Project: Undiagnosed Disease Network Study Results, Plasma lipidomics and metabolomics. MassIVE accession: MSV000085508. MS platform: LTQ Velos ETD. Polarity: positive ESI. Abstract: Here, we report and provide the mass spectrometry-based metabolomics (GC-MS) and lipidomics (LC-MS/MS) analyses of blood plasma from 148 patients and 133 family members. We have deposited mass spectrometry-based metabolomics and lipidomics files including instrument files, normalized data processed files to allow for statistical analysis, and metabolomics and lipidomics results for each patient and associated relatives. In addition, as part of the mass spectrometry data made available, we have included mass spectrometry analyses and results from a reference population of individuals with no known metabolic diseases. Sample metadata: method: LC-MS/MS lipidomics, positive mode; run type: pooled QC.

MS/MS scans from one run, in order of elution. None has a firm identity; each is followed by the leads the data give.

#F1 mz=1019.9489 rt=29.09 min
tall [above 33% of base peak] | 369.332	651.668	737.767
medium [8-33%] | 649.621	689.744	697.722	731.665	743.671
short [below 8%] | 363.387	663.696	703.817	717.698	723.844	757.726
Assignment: Best ion formula, uncertain: C72H123O2+. A better scan would help confirm this. Some main peaks are unassigned, so the spectrum may be mixed.

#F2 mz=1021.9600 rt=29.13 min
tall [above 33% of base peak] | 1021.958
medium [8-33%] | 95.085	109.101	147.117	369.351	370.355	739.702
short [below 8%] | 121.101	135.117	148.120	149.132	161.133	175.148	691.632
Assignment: Best ion formula, uncertain: C72H123O2+. The selected precursor is its M+2 isotope peak. (p = 0.57)

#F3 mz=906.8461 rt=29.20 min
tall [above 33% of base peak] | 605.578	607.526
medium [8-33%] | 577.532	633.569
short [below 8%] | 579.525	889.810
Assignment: The ion is C57H112NO6+. A better scan would help confirm this.

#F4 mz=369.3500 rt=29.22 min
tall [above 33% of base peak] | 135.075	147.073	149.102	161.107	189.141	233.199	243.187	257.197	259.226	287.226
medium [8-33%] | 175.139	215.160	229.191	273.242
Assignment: Best ion formula, uncertain: C27H45+. A better scan would help confirm this. Some main peaks are unassigned, so the spectrum may be mixed.

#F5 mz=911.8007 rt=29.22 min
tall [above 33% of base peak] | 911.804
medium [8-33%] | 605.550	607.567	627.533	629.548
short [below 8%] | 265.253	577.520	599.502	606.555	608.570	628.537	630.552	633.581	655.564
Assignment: Ion C57H108NaO6+, likely [M+Na]+ of C57H108O6; structure open. Class: Glycerolipids. (p = 0.87).
Peak formulas, by exact mass: 265.253 = C18H33O+; 577.520 = C37H69O4+; 599.502 = C37H68NaO4+; 605.550 = C39H73O4+; 607.567 = C39H75O4+; 627.533 = C39H72NaO4+; 633.581 = C41H77O4+; 655.564 = C41H76NaO4+; 911.804 = C57H108NaO6+ precursor

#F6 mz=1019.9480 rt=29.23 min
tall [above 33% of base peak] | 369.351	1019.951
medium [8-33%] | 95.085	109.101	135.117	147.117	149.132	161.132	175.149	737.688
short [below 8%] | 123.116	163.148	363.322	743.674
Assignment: Ion C72H123O2+, likely [M+H]+ of C72H122O2; structure open. A better scan would help confirm this. (p = 0.71).
Candidates for C72H122O2 [M+H]+, with the chance of each: CC(C)CCCC(C)C1CCC2C3CC=C4CC(CCCCCCCCC=CCCCCCCCC(=O)OC5CCC6(C)C(=CCC7C6CCC6(C)C(C(C)CCCC(C)C)CCC76)C5)CCC4(C)C3CCC12C (25%); not listed (75%)
Peak formulas, by exact mass: 95.085 = C7H11+; 109.101 = C8H13+; 123.116 = C9H15+; 135.117 = C10H15+; 147.117 = C11H15+; 149.132 = C11H17+; 161.132 = C12H17+; 163.148 = C12H19+; 175.149 = C13H19+; 369.351 = C27H45+; 1019.951 = C72H123O2+ precursor

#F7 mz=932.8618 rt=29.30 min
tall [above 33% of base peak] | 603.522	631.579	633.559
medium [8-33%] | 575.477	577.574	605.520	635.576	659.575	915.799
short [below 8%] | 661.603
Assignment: The ion is C59H114NO6+. A better scan would help confirm this. Some main peaks are unassigned, so the spectrum may be mixed.

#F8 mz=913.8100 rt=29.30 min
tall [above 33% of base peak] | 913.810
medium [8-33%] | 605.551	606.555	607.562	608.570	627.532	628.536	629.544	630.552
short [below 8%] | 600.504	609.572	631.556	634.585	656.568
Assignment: Not annotated.

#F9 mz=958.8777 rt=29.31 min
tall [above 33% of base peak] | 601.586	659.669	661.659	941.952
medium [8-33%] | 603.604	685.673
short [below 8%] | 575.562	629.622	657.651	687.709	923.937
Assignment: The ion is C61H116NO6+. A better scan would help confirm this.

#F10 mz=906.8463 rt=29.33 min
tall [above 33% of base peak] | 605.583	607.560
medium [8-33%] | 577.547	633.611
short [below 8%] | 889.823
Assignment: Best ion formula, uncertain: C57H112NO6+.

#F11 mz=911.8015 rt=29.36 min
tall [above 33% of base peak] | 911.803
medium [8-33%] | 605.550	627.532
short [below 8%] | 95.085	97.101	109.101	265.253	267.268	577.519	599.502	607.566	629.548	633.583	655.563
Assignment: Ion C57H108NaO6+, likely [M+Na]+ of C57H108O6; structure open. Class: Glycerolipids. (p = 0.85).
Peak formulas, by exact mass: 95.085 = C7H11+; 97.101 = C7H13+; 109.101 = C8H13+; 265.253 = C18H33O+; 267.268 = C18H35O+; 577.519 = C37H69O4+; 599.502 = C37H68NaO4+; 605.550 = C39H73O4+; 607.566 = C39H75O4+; 627.532 = C39H72NaO4+; 633.583 = C41H77O4+; 655.563 = C41H76NaO4+; 911.803 = C57H108NaO6+ precursor

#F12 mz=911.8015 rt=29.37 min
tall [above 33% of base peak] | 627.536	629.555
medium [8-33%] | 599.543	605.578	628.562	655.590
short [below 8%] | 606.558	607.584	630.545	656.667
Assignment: The ion is C57H108NaO6+. A better scan would help confirm this.

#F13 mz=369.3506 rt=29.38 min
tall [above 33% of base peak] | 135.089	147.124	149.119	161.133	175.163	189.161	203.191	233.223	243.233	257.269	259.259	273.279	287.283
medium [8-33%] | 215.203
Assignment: The ion is C27H45+. A better scan would help confirm this. Some main peaks are unassigned, so the spectrum may be mixed.

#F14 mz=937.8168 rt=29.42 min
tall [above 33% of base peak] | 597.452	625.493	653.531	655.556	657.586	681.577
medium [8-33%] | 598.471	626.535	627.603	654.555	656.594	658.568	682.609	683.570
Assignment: The ion is C59H110NaO6+. A better scan would help confirm this.

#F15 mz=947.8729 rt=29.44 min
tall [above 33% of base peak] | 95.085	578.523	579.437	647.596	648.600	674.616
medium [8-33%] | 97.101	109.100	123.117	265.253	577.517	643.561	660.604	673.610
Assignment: Best ion formula, uncertain: C59H115N2O6+. Another ion of the same compound would help confirm this. (p = 0.75).
Peak formulas, by exact mass: 95.085 = C7H11+; 97.101 = C7H13+; 109.100 = C8H13+; 123.117 = C9H15+; 265.253 = C18H33O+; 577.517 = C37H69O4+; 643.561 = C37H75N2O6+; 647.596 = C42H79O4+; 660.604 = C43H80O4+•; 673.610 = C39H81N2O6+

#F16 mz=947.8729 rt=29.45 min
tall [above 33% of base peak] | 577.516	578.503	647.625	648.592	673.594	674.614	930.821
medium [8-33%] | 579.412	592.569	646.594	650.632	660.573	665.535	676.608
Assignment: Best ion formula, uncertain: C59H115N2O6+. A better scan would help confirm this. (p = 0.74).
Peak formulas, by exact mass: 577.516 = C32H69N2O6+; 578.503 = C35H66N2O4+•; 648.592 = C41H78NO4+

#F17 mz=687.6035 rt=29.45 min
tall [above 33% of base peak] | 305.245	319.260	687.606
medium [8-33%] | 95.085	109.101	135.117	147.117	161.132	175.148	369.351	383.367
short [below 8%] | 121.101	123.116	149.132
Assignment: [M+Na]+ of C46H80O2; probably SE 28:1/18:1, CCCCCCCCC=CCCCCCCCC(=O)OC1CCC2(C)C(=CCC3C2CCC2(C)C(C(C)CCC(C)C(C)C)CCC32)C1 or a near isomer. Class: Steroids and steroid derivatives. (p = 0.79).
Candidates for C46H80O2 [M+Na]+, with the chance of each: SE 28:1/18:1, CCCCCCCCC=CCCCCCCCC(=O)OC1CCC2(C)C(=CCC3C2CCC2(C)C(C(C)CCC(C)C(C)C)CCC32)C1 (30%); CCCCCCCCC=CCCCCCCCC(=O)OC1CCC2(C)C(=CCC3C2CCC2(C)C(C(C)CCCC(C)CC)CCC32)C1 (3%); not listed (67%)
Peak formulas, by exact mass: 95.085 = C7H11+; 109.101 = C8H13+; 121.101 = C9H13+; 123.116 = C9H15+; 135.117 = C10H15+; 147.117 = C11H15+; 149.132 = C11H17+; 161.132 = C12H17+; 175.148 = C13H19+; 305.245 = C18H34NaO2+; 319.260 = C19H36NaO2+; 369.351 = C27H45+; 383.367 = C28H47+; 687.606 = C46H80NaO2+ precursor

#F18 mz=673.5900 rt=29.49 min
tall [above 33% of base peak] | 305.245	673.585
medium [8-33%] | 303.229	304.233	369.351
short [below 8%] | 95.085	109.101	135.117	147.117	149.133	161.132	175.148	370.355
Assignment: Tentatively the lipid CE 18:1 (C45H78O2, [M+Na]+). (p = 0.52).
Peak formulas, by exact mass: 135.117 = C10H15+; 147.117 = C11H15+; 161.132 = C12H17+; 303.229 = C18H32NaO2+; 305.245 = C18H34NaO2+; 369.351 = C27H45+; 673.585 = C45H78NaO2+ precursor

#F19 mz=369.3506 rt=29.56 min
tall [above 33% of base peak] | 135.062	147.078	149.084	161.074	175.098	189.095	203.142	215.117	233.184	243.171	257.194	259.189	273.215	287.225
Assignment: The ion is C27H45+. A better scan would help confirm this. Some main peaks are unassigned, so the spectrum may be mixed.

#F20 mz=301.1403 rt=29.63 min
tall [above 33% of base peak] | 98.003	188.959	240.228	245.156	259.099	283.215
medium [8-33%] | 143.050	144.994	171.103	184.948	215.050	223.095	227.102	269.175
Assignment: Best ion formula, uncertain: C16H22NaO4+. A better scan would help confirm this.

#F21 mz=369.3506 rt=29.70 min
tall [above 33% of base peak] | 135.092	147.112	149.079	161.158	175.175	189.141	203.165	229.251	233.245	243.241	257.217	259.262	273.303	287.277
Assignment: Best ion formula, uncertain: C27H45+. A better scan would help confirm this. Some main peaks are unassigned, so the spectrum may be mixed.

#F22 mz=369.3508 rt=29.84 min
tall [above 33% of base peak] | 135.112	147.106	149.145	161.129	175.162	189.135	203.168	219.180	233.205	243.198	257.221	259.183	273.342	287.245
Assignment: Best ion formula, uncertain: C27H45+. A better scan would help confirm this. Some main peaks are unassigned, so the spectrum may be mixed.

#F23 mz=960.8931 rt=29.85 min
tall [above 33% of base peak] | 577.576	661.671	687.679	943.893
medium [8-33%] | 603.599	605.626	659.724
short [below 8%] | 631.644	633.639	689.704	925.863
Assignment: Best ion formula, uncertain: C61H118NO6+. A better scan would help confirm this.

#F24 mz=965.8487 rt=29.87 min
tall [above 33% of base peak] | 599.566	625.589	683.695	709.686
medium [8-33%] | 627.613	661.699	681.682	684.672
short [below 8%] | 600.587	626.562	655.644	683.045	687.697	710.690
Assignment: The ion is C61H114NaO6+. A better scan would help confirm this.

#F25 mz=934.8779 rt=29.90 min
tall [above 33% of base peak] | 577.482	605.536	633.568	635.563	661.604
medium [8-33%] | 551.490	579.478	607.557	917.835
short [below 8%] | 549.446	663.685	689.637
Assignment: Best ion formula, uncertain: C59H116NO6+. (p = 0.76).
Peak formulas, by exact mass: 605.536 = C38H71NO4+•; 633.568 = C40H75NO4+•; 635.563 = C40H75O5+

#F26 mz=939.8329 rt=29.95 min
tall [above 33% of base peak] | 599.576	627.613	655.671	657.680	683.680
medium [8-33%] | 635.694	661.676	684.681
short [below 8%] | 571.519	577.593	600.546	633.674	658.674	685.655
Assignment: Best ion formula, uncertain: C61H111O6+. A better scan would help confirm this.

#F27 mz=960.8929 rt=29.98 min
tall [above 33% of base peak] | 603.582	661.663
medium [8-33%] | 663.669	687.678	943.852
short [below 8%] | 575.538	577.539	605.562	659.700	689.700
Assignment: Best ion formula, uncertain: C61H118NO6+. A better scan would help confirm this.

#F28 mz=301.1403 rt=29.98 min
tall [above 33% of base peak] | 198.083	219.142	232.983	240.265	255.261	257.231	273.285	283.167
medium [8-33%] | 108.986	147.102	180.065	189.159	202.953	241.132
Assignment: Best ion formula, uncertain: C16H22NaO4+. A better scan would help confirm this. Some main peaks are unassigned, so the spectrum may be mixed.

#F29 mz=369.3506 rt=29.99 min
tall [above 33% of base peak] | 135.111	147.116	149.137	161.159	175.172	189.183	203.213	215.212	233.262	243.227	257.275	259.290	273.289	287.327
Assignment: The ion is C27H45+. A better scan would help confirm this. Some main peaks are unassigned, so the spectrum may be mixed.
